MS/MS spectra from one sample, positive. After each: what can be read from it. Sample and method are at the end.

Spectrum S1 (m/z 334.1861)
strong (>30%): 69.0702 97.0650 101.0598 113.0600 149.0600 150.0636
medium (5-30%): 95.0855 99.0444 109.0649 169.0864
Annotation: Ion C15H28NO7+, likely [M+NH4]+ of C15H24O7; structure open. (p = 0.90). RT = 224 s.
Possible structures for C15H24O7 [M+NH4]+ (probability): CC1(C)OCC(C2OC(C)(C)OC2C2OC(C)(C)OC2=O)O1: 0.11; other: 0.89
Peak assignments: 69.0702 = C5H9+; 95.0855 = C7H11+; 97.0650 = C6H9O+; 99.0444 = C5H7O2+; 101.0598 = C5H9O2+; 109.0649 = C7H9O+; 113.0600 = C6H9O2+; 149.0600 = C9H9O2+; 169.0864 = C9H13O3+

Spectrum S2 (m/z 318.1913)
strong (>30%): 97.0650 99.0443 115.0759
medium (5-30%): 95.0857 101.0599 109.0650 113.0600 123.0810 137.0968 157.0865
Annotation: Ion C15H28NO6+, likely [M+NH4]+ of C15H24O6; structure open. (p = 0.88). RT = 227 s.
Possible structures for C15H24O6 [M+NH4]+ (probability): CC=COC1C(C2COC(C)(C)O2)OC2OC(C)(C)OC21: 0.11; other: 0.89
Peak assignments: 95.0857 = C7H11+; 97.0650 = C6H9O+; 99.0443 = C5H7O2+; 101.0599 = C5H9O2+; 109.0650 = C7H9O+; 113.0600 = C6H9O2+; 115.0759 = C6H11O2+; 123.0810 = C8H11O+; 137.0968 = C9H13O+; 157.0865 = C8H13O3+

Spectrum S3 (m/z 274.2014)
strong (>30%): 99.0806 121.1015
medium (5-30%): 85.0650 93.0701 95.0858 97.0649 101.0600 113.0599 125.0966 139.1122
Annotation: Ion C14H28NO4+, likely [M+NH4]+ of C14H24O4; structure open. (p = 0.84). RT = 249 s.
Peak assignments: 85.0650 = C5H9O+; 93.0701 = C7H9+; 95.0858 = C7H11+; 97.0649 = C6H9O+; 99.0806 = C6H11O+; 101.0600 = C5H9O2+; 113.0599 = C6H9O2+; 121.1015 = C9H13+; 125.0966 = C8H13O+; 139.1122 = C9H15O+

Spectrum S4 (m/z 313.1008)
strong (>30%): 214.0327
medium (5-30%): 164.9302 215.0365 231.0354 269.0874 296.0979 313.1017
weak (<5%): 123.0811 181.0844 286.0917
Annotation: Best ion formula, uncertain: C17H17N2O2S+. (p = 0.67). RT = 252 s.
Peak assignments: 123.0811 = C8H11O+; 214.0327 = C12H8NOS+; 296.0979 = C17H16N2OS+•; 313.1017 = C17H17N2O2S+ (precursor)

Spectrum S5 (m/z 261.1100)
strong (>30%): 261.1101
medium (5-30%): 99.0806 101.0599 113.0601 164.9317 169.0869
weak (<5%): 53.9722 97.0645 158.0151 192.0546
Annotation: Best ion formula, uncertain: C13H18NaO4+. (p = 0.52). RT = 233 s.
Possible structures for C13H18O4 [M+Na]+ (probability): ethyl 2-(2-phenylmethoxyethoxy)acetate, CCOC(=O)COCCOCc1ccccc1: 0.12; 3-methoxybutyl 2-phenoxyacetate, COC(C)CCOC(=O)COc1ccccc1: 0.03; other: 0.85
Peak assignments: 97.0645 = C6H9O+; 99.0806 = C6H11O+; 101.0599 = C5H9O2+; 113.0601 = C6H9O2+; 169.0869 = C9H13O3+; 261.1101 = C13H18NaO4+ (precursor)

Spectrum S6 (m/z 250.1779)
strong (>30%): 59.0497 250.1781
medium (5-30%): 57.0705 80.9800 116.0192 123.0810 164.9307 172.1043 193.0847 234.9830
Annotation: [M+Na]+ of C13H25NO2; a weak lead is 13-aminotridec-8-enoic acid, NCCCCC=CCCCCCCC(=O)O or something close to it. This ion alone may not settle the call. (p = 0.62). RT = 259 s.
Peak assignments: 57.0705 = C4H9+; 59.0497 = C3H7O+; 123.0810 = C8H11O+; 250.1781 = C13H25NNaO2+ (precursor)

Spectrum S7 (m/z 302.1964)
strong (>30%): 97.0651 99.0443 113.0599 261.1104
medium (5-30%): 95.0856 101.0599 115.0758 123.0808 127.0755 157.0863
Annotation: Best ion formula, uncertain: C15H28NO5+. (p = 0.61). RT = 240 s.
Peak assignments: 95.0856 = C7H11+; 97.0651 = C6H9O+; 99.0443 = C5H7O2+; 101.0599 = C5H9O2+; 113.0599 = C6H9O2+; 115.0758 = C6H11O2+; 123.0808 = C8H11O+; 127.0755 = C7H11O2+; 157.0863 = C8H13O3+

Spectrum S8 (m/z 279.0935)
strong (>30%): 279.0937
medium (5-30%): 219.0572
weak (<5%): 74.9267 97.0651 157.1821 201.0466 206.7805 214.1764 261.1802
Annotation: Best ion formula, uncertain: C18H16OP+. RT = 263 s

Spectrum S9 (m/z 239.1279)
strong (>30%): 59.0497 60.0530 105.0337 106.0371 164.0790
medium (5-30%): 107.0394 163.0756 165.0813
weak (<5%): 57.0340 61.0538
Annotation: Ion C13H19O4+, likely [M+H]+ of C13H18O4; structure open. Some main peaks are unassigned, so the spectrum may be mixed. RT = 242 s

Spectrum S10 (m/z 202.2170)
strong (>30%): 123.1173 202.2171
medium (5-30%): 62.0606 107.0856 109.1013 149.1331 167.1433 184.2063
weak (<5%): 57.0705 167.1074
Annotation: Ion C12H28NO+, likely [M+H]+ of C12H27NO; structure open. RT = 234 s

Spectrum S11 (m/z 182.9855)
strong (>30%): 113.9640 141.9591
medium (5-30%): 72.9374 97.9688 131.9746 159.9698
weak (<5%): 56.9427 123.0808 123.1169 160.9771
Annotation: Likely inorganic or metal-containing ion. (p = 0.80). RT = 266 s

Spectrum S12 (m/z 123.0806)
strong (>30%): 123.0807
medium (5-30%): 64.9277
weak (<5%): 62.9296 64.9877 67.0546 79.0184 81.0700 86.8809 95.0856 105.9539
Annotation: Ion C8H11O+, likely [M+H]+ of C8H10O; structure open. RT = 222 s

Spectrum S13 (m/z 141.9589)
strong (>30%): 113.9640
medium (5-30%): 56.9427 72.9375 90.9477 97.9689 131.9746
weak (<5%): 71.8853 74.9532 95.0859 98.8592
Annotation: Likely inorganic or metal-containing ion. (p = 0.80). RT = 226 s

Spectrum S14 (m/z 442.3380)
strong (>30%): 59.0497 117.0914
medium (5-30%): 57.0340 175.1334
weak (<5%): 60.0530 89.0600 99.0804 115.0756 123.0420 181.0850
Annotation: [M+NH4]+ of C21H44O8, probably PPG (7), CC(O)COC(C)COC(C)COC(C)COC(C)COC(C)COC(C)CO. (p = 0.85). RT = 235 s.
Possible structures for C21H44O8 [M+NH4]+ (probability): PPG (7), CC(O)COC(C)COC(C)COC(C)COC(C)COC(C)COC(C)CO: 0.85; CC(O)COCC(C)OCC(C)OCC(C)OCC(C)OCC(C)OCC(C)O: 0.03; other: 0.12
Peak assignments: 57.0340 = C3H5O+; 59.0497 = C3H7O+; 115.0756 = C6H11O2+; 117.0914 = C6H13O2+; 175.1334 = C9H19O3+

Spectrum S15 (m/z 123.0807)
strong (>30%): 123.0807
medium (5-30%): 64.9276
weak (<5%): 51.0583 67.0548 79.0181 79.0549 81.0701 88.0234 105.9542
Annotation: Ion C8H11O+, likely [M+H]+ of C8H10O; structure open. RT = 254 s

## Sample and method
Source: Homo sapiens
MS platform: Q Exactive
Study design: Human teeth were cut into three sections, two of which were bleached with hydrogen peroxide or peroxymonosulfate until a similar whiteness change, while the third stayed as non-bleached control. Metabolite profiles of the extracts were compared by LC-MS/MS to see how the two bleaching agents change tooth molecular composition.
Material: tooth crown (enamel and dentin)
Treatment: no bleaching (control)
Method: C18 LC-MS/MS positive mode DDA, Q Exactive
Title: phase 3 300 human teeth samples
Keywords: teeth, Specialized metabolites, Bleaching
